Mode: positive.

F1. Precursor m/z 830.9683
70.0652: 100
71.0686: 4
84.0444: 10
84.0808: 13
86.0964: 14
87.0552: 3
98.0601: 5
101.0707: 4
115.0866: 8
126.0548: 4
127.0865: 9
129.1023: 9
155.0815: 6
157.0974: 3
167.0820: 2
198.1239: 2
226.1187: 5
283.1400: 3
By mass alone: 155.0815 C7H11N2O2+, 129.1023 C6H13N2O+, 127.0865 C6H11N2O+, 115.0866 C5H11N2O+, 98.0601 C5H8NO+, 86.0964 C5H12N+, 84.0808 C5H10N+, 84.0444 C4H6NO+, 70.0652 C4H8N+. Commonly read as 70.0652 (proline immonium), though other structures fit. Retention time: 222 s.

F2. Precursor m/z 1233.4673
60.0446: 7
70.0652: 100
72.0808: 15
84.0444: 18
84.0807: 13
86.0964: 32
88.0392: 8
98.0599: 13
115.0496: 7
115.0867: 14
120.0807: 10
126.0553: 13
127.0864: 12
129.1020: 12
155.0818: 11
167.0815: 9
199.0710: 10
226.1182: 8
By mass alone: 167.0815 C8H11N2O2+, 155.0818 C7H11N2O2+, 129.1020 C6H13N2O+, 127.0864 C6H11N2O+, 126.0553 C6H8NO2+, 120.0807 C8H10N+, 115.0867 C5H11N2O+, 98.0599 C5H8NO+, 88.0392 C3H6NO2+, 86.0964 C5H12N+, 84.0807 C5H10N+, 84.0444 C4H6NO+, 72.0808 C4H10N+, 70.0652 C4H8N+, 60.0446 C2H6NO+. Commonly read as 86.0964 (leucine or isoleucine immonium), 84.0444 (glutamate or glutamine fragment), 70.0652 (proline immonium), though other structures fit. Retention time: 227 s.

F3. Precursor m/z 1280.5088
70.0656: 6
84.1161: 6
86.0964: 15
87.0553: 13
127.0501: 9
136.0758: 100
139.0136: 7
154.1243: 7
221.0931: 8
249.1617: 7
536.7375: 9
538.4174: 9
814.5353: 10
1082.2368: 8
By mass alone: 139.0136 C5H3N2O3+, 136.0758 C8H10NO+, 127.0501 C5H7N2O2+, 87.0553 C3H7N2O+, 86.0964 C5H12N+, 70.0656 C4H8N+. Commonly read as 136.0758 (tyrosine immonium), 86.0964 (leucine or isoleucine immonium), though other structures fit. Retention time: 228 s.

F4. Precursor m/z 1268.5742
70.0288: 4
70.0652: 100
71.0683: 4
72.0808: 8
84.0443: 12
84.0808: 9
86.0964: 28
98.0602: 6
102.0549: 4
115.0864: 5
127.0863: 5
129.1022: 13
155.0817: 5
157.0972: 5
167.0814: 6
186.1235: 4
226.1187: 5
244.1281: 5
By mass alone: 167.0814 C8H11N2O2+, 129.1022 C6H13N2O+, 115.0864 C5H11N2O+, 98.0602 C5H8NO+, 86.0964 C5H12N+, 84.0808 C5H10N+, 84.0443 C4H6NO+, 72.0808 C4H10N+, 70.0652 C4H8N+. Commonly read as 86.0964 (leucine or isoleucine immonium), 70.0652 (proline immonium), though other structures fit. Retention time: 231 s.

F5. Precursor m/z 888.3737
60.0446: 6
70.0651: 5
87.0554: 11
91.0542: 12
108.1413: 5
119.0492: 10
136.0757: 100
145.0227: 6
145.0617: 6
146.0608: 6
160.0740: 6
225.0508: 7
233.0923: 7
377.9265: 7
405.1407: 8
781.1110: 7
By mass alone: 136.0757 C8H10NO+, 91.0542 C7H7+, 87.0554 C3H7N2O+, 70.0651 C4H8N+, 60.0446 C2H6NO+. Commonly read as 136.0757 (tyrosine immonium), though other structures fit. Retention time: 235 s.

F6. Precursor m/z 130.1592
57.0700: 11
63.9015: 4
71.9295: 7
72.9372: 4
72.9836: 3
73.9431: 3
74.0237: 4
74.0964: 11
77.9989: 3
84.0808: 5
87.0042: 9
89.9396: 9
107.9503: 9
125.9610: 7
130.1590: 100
The ion is C8H20N+. Retention time: 254 s.

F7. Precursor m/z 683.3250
70.0651: 100 = C4H8N+
72.0807: 26 = C4H10N+
84.0443: 11 = C4H6NO+
88.0392: 6 = C3H6NO2+
96.1302: 5
229.1546: 85 = C11H21N2O3+
277.7810: 6
313.1738: 6
313.2164: 6 = C21H29O2+
329.3415: 7
427.1834: 7
Likely formula C30H46N6O12 ([M+H]+, ion C30H47N6O12+). Estimated probability 0.85. Retention time: 259 s.

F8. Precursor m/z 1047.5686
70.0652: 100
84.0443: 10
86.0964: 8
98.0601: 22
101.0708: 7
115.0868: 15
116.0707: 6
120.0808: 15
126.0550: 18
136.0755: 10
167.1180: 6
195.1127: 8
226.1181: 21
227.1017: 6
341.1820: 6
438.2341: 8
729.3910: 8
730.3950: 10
By mass alone: 167.1180 C9H15N2O+, 136.0755 C8H10NO+, 126.0550 C6H8NO2+, 120.0808 C8H10N+, 116.0707 C5H10NO2+, 115.0868 C5H11N2O+, 101.0708 C4H9N2O+, 98.0601 C5H8NO+, 86.0964 C5H12N+, 84.0443 C4H6NO+, 70.0652 C4H8N+. Commonly read as 70.0652 (proline immonium), though other structures fit. Retention time: 263 s.

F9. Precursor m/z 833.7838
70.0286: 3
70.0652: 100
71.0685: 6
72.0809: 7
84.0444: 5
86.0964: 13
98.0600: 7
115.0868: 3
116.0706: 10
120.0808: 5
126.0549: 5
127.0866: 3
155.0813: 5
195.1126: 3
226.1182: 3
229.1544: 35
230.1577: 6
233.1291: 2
By mass alone: 126.0549 C6H8NO2+, 120.0808 C8H10N+, 116.0706 C5H10NO2+, 98.0600 C5H8NO+, 86.0964 C5H12N+, 84.0444 C4H6NO+, 72.0809 C4H10N+, 70.0652 C4H8N+. Commonly read as 70.0652 (proline immonium), though other structures fit. Retention time: 267 s.

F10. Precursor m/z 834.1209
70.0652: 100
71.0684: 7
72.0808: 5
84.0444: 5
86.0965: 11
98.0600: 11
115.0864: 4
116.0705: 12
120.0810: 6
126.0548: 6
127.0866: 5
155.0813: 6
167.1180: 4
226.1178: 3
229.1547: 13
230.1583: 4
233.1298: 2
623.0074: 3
By mass alone: 155.0813 C7H11N2O2+, 127.0866 C6H11N2O+, 126.0548 C6H8NO2+, 120.0810 C8H10N+, 116.0705 C5H10NO2+, 98.0600 C5H8NO+, 86.0965 C5H12N+, 70.0652 C4H8N+. Commonly read as 70.0652 (proline immonium), though other structures fit. Retention time: 268 s.

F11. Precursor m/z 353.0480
71.0245: 2
102.9402: 2
235.9418: 2
255.0805: 3 = C19H11O+ (H2O4S lost)
271.0753: 33 = C19H11O2+ (H2O3S lost)
273.0915: 10 = C19H13O2+ (SO3 lost)
346.7675: 3
353.0474: 100 = C19H13O5S+ precursor
Best ion formula, uncertain: C19H13O5S+. Estimated probability 0.62. Retention time: 274 s.
Possible structures for C19H12O5S [M+H]+ (probability): 2-(3-oxoxanthen-9-yl)benzenesulfonic acid, O=c1ccc2c(-c3ccccc3S(=O)(=O)O)c3ccccc3oc-2c1 (0.13); O=S1(=O)OC2(c3ccccc3Oc3cc(O)ccc32)c2ccccc21 (in silico) (0.11); not listed (0.76)

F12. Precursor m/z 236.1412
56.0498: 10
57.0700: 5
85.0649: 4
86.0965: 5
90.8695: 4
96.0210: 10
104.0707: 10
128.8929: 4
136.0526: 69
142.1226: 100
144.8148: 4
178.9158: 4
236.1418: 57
By mass alone: 142.1226 C8H16NO+, 104.0707 C4H10NO2+, 86.0965 C5H12N+, 56.0498 C3H6N+. Formula candidates: C10H23NO3P+, score 0.10. Retention time: 341 s.

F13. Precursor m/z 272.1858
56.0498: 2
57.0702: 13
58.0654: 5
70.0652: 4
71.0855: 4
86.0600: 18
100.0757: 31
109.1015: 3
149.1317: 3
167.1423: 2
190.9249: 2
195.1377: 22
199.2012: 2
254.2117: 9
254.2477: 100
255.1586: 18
Neutral losses: NH3 to 255.1586. By mass alone: 100.0757 C5H10NO+, 86.0600 C4H8NO+, 58.0654 C3H8N+, 57.0702 C4H9+. Retention time: 362 s.

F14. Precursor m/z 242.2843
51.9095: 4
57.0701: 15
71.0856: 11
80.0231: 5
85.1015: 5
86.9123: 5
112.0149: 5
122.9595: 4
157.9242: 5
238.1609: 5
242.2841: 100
The ion is C16H36N+. Retention time: 387 s.

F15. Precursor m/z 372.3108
52.0351: 5
60.0809: 10 = C3H10N+
84.0585: 5
85.0284: 100 = C4H5O2+
99.0438: 6 = C5H7O2+
170.8756: 8
232.0783: 6
347.1243: 7
372.3088: 42 = C21H42NO4+ precursor
Best ion formula, uncertain: C21H42NO4+. Likely class: Fatty Acyls. Estimated probability 0.88. Retention time: 402 s.

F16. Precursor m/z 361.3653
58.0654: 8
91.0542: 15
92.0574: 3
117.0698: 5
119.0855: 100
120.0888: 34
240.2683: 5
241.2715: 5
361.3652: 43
Tentatively Cetalkonium, CCCCCCCCCCCCCCCC[N+](C)(C)Cc1ccccc1 or a related isomer (C25H46N, [M]+). What was isolated is the M+1 isotope of that ion. Estimated probability 0.52. Retention time: 440 s.

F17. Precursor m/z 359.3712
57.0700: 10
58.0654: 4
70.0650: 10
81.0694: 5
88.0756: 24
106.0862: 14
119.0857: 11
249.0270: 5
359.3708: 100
Best ion formula, uncertain: C22H48NO2+. What was isolated is the M+1 isotope of that ion. Estimated probability 0.75. Retention time: 441 s.

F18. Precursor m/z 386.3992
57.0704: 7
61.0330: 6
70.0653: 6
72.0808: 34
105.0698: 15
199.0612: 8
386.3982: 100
Formula candidates: C24H52NO2+, score 0.76. Top candidate: [M+H]+ of C24H51NO2. Under C24H52NO2+: fragments: 72.0808 C4H10N+, 70.0653 C4H8N+, 57.0704 C4H9+. Retention time: 445 s.

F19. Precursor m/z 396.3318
53.0212: 4
57.0701: 28 = C4H9+
71.0855: 30 = C5H11+
83.0852: 5 = C6H11+
85.1011: 27 = C6H13+
89.0596: 100 = C4H9O2+
115.0269: 5
120.1501: 5
133.0859: 42 = C6H13O3+
141.1632: 5 = C10H21+
177.1133: 12
185.1892: 6 = C12H25O+
229.2156: 10
239.1479: 26
248.0769: 5
304.1982: 7
379.3055: 52 = C20H43O6+ (NH3 lost)
Tentatively 2-[2-[2-[2-(2-decoxyethoxy)ethoxy]ethoxy]ethoxy]ethanol, CCCCCCCCCCOCCOCCOCCOCCOCCO or a related isomer (C20H42O6, [M+NH4]+). Likely class: Organooxygen compounds. Estimated probability 0.52. Retention time: 455 s.
Possible structures for C20H42O6 [M+NH4]+ (probability): 2-[2-[2-[2-(2-decoxyethoxy)ethoxy]ethoxy]ethoxy]ethanol, CCCCCCCCCCOCCOCCOCCOCCOCCO (0.52); CCCCC(C)CCCCOCCOCCOCCOCCOCCO (0.06); CCCCCCC(C)CCOCCOCCOCCOCCOCCO (0.05); CC(C)CCCCCCCOCCOCCOCCOCCOCCO (0.04); CCCCCC(C)CCCOCCOCCOCCOCCOCCO (0.04); not listed (0.29)

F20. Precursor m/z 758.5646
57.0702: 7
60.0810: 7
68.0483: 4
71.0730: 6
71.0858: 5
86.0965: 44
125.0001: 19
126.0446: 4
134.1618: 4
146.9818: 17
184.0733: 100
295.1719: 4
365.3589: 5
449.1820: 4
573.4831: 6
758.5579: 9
By mass alone: 86.0965 C5H12N+, 71.0858 C5H11+, 60.0810 C3H10N+, 57.0702 C4H9+. Retention time: 507 s.

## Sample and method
Species: Homo sapiens
MS platform: Q Exactive
Clinical group: cystic fibrosis
Treatment: after Trikafta
Study: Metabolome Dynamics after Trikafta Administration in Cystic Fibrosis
Tags: Cystic fibrosis, TRIKAFTA
